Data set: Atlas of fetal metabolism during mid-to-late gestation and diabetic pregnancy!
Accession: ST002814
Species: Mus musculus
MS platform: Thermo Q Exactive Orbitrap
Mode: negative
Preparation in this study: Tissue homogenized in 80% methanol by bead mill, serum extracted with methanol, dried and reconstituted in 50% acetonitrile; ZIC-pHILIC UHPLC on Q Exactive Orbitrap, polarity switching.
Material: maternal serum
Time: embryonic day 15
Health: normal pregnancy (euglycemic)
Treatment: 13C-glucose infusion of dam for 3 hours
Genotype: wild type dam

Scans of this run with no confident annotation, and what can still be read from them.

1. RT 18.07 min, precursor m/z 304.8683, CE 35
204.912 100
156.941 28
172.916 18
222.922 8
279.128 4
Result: Likely inorganic or metal-containing ion.

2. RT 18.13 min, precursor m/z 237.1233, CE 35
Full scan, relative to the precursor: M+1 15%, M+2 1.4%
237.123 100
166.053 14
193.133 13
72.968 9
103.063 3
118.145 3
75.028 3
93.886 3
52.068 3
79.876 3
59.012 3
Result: Ion formula probably C12H17N2O3-. A better scan would help confirm this.

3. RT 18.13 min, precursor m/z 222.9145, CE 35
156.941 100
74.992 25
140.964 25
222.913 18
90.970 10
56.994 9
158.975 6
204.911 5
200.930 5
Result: Likely inorganic or metal-containing ion. The spectrum may be mixed.

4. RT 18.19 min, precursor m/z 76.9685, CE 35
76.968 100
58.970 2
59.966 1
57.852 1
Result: Likely inorganic or metal-containing ion. A better scan would help confirm this.

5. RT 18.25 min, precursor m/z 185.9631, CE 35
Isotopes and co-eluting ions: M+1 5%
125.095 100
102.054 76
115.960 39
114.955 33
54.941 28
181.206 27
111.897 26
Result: Likely inorganic or metal-containing ion. A better scan would help confirm this.

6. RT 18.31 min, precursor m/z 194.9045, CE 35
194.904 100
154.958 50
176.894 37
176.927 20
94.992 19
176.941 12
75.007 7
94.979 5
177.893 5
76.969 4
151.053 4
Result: Likely inorganic or metal-containing ion.

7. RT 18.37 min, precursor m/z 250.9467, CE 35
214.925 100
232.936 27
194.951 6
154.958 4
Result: Likely inorganic or metal-containing ion.

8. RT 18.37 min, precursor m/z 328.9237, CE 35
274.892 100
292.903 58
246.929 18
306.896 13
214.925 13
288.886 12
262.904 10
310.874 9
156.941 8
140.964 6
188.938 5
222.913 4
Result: Likely inorganic or metal-containing ion.

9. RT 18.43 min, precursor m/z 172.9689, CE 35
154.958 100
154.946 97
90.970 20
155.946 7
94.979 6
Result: Likely inorganic or metal-containing ion. The spectrum may be mixed.

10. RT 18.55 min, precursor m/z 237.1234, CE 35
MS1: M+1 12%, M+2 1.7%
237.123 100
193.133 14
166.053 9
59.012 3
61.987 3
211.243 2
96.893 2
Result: Ion formula probably C12H17N2O3-. A better scan would help confirm this.

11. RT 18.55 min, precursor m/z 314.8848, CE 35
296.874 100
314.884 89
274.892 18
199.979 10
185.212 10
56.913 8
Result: Likely inorganic or metal-containing ion.

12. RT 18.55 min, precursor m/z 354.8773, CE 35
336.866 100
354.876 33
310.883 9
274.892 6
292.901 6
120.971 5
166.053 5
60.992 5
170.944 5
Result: Likely inorganic or metal-containing ion.

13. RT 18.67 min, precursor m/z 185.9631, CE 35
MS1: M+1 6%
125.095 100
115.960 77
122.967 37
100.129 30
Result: Likely inorganic or metal-containing ion. A better scan would help confirm this.

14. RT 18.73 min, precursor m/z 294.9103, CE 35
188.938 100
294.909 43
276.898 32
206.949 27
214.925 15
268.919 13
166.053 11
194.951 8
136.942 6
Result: Likely inorganic or metal-containing ion. The spectrum may be mixed.

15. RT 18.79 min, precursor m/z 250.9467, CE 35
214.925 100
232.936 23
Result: Likely inorganic or metal-containing ion.
